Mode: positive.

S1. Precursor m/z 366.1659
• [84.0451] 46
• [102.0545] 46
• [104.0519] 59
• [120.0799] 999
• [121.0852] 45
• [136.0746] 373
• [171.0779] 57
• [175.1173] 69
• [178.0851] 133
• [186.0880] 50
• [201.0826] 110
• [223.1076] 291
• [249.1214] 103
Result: Likely formula C17H23N3O6 ([M+H]+, ion C17H24N3O6+). This scan alone may not settle the call. It comes off at 97 s.
Structure candidates for C17H23N3O6 [M+H]+, most likely first: Glu-Ala-Phe, CC(NC(=O)C(N)CCC(=O)O)C(=O)NC(Cc1ccccc1)C(=O)O, p=0.43; other, p=0.57
Peak assignments: 102.0545 C4H8NO2+; 136.0746 C8H10NO+; 178.0851 C10H12NO2+ (C7H12N2O4 lost); 249.1214 C13H17N2O3+ (C4H7NO3 lost)

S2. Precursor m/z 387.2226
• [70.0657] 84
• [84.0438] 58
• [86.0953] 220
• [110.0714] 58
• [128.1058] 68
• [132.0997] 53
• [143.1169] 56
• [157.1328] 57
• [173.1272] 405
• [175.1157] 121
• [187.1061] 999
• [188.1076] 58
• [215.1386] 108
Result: Best ion formula, uncertain: C17H31N4O6+. It comes off at 100 s.
Peak assignments: 84.0438 C4H6NO+; 86.0953 C5H12N+; 110.0714 C5H8N3+; 128.1058 C7H14NO+; 143.1169 C7H15N2O+; 157.1328 C8H17N2O+; 173.1272 C8H17N2O2+; 187.1061 C8H15N2O3+

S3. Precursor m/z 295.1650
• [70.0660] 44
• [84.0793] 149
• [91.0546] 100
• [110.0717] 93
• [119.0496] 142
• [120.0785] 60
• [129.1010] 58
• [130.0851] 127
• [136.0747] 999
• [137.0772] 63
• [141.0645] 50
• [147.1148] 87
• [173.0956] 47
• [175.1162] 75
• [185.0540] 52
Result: Likely H-Tyr-Leu-OH, CC(C)CC(NC(=O)C(N)Cc1ccc(O)cc1)C(=O)O or a close isomer (C15H22N2O4, [M+H]+). Likely class: Carboxylic acids and derivatives. It comes off at 112 s.
Structure candidates for C15H22N2O4 [M+H]+, most likely first: H-Tyr-Leu-OH, CC(C)CC(NC(=O)C(N)Cc1ccc(O)cc1)C(=O)O, p=0.38; H-Tyr-Ile-OH, CCC(C)C(NC(=O)C(N)Cc1ccc(O)cc1)C(=O)O, p=0.09; other, p=0.53
Peak assignments: 84.0793 C5H10N+; 129.1010 C6H13N2O+ (C9H10O3 lost); 130.0851 C6H12NO2+ (C9H11NO2 lost); 136.0747 C8H10NO+ (C7H13NO3 lost); 141.0645 C6H9N2O2+ (C9H14O2 lost); 173.0956 C12H13O+ (C3H10N2O3 lost); 185.0540 C7H9N2O4+ (C8H14 lost)

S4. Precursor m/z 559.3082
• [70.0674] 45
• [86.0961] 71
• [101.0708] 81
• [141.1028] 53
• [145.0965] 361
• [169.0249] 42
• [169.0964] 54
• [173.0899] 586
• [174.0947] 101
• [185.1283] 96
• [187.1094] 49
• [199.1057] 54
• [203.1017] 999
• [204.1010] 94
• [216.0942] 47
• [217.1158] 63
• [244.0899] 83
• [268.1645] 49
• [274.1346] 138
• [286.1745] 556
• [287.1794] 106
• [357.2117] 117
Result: Likely formula C24H42N6O9 ([M+H]+, ion C24H43N6O9+). Likely class: Polypeptides. It comes off at 127 s.
Peak assignments: 86.0961 C5H12N+; 101.0708 C4H9N2O+; 145.0965 C6H13N2O2+; 169.0964 C8H13N2O2+; 199.1057 C9H15N2O3+; 204.1010 C12H14NO2+; 268.1645 C13H22N3O3+; 274.1346 C6H20N5O7+; 286.1745 C13H24N3O4+; 357.2117 C16H29N4O5+

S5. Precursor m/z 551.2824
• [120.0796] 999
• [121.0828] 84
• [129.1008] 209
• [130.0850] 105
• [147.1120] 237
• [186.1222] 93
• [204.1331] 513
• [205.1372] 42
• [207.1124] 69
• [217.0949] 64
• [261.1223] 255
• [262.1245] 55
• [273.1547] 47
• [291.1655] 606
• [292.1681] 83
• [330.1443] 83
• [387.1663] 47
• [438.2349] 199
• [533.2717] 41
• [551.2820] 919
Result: Small ions: 147.1120 C6H15N2O2+. Candidate ion formulas, none certain: C25H39N6O8+, score 0.19. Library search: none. It comes off at 128 s.

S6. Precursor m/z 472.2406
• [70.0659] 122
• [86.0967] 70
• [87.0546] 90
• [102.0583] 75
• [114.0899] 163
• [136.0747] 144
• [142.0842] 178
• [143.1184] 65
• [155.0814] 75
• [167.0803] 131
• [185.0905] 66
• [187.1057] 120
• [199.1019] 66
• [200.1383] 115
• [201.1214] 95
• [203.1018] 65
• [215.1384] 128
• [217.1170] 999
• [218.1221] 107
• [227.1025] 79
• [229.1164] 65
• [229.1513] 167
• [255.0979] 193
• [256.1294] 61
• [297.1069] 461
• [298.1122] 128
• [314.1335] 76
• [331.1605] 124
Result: Likely formula C20H33N5O8 ([M+H]+, ion C20H34N5O8+). It comes off at 141 s.
Structure candidates for C20H33N5O8 [M+H]+, most likely first: CC(=O)NC(C(=O)NC(CC(N)=O)C(=O)N1CCCC1C(=O)NC(C(=O)O)C(C)O)C(C)C (in silico), p=0.17; other, p=0.83
Peak assignments: 86.0967 C5H12N+; 87.0546 C3H7N2O+; 114.0899 C6H12NO+; 136.0747 C8H10NO+; 155.0814 C7H11N2O2+; 167.0803 C8H11N2O2+; 185.0905 C8H13N2O3+; 187.1057 C8H15N2O3+; 199.1019 C4H15N4O5+; 200.1383 C9H18N3O2+; 201.1214 C9H17N2O3+; 203.1018 C8H15N2O4+; 215.1384 C10H19N2O3+; 217.1170 C9H17N2O4+; 229.1164 C10H17N2O4+; 255.0979 C14H13N3O2+•; 297.1069 C13H17N2O6+ (C7H17N3O2 lost); 314.1335 C13H20N3O6+ (C7H14N2O2 lost)

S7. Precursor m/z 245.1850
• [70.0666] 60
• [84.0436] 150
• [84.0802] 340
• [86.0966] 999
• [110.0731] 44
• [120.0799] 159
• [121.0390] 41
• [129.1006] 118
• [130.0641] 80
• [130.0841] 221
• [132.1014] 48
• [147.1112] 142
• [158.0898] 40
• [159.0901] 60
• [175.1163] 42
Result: Best ion formula, uncertain: C12H25N2O3+. Likely class: Carboxylic acids and derivatives. This scan alone may not settle the call. It comes off at 151 s.
Structure candidates for C12H24N2O3 [M+H]+, most likely first: Leucylleucine, CC(C)CC(N)C(=O)NC(CC(C)C)C(=O)O, p=0.23; H-Leu-Ile-OH, CCC(C)C(NC(=O)C(N)CC(C)C)C(=O)O, p=0.08; H-Ile-Leu-OH, CCC(C)C(N)C(=O)NC(CC(C)C)C(=O)O, p=0.03; other, p=0.66
Peak assignments: 84.0436 C4H6NO+ (C8H19NO2 lost); 84.0802 C5H10N+ (C7H15NO3 lost); 86.0966 C5H12N+ (C7H13NO3 lost); 129.1006 C6H13N2O+ (C6H12O2 lost); 130.0641 C9H8N+ (C3H17NO3 lost); 132.1014 C6H14NO2+ (C6H11NO lost); 147.1112 C6H15N2O2+ (C6H10O lost)

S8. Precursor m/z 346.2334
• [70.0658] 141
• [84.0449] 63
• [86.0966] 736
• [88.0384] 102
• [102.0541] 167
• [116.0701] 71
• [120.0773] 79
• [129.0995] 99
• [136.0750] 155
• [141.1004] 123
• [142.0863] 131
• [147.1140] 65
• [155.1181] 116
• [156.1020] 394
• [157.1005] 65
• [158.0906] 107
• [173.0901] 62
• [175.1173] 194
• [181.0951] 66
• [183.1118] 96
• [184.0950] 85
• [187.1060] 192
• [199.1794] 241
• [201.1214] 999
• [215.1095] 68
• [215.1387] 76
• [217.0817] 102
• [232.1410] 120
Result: Likely formula C16H31N3O5 ([M+H]+, ion C16H32N3O5+). Likely class: Polypeptides. This scan alone may not settle the call. It comes off at 152 s.
Peak assignments: 86.0966 C5H12N+; 88.0384 C3H6NO2+; 102.0541 C4H8NO2+; 116.0701 C5H10NO2+; 136.0750 C8H10NO+; 141.1004 C7H13N2O+; 142.0863 C7H12NO2+; 157.1005 C12H13+ (C4H19N3O5 lost); 158.0906 C6H12N3O2+ (C10H20O3 lost); 173.0901 C7H13N2O3+ (C9H19NO2 lost); 181.0951 C9H13N2O2+ (C7H19NO3 lost); 183.1118 C9H15N2O2+ (C7H17NO3 lost); 184.0950 C9H14NO3+ (C7H18N2O2 lost); 187.1060 C8H15N2O3+ (C8H17NO2 lost); 199.1794 C11H23N2O+ (C5H9NO4 lost); 201.1214 C9H17N2O3+ (C7H15NO2 lost)

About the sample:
Species: Mus musculus
MS platform: impact
Study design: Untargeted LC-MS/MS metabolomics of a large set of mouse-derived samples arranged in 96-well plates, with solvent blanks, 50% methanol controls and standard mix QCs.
Method: C18 RP-UHPLC, Bruker Maxis Impact, positive mode LC-MS/MS
MassIVE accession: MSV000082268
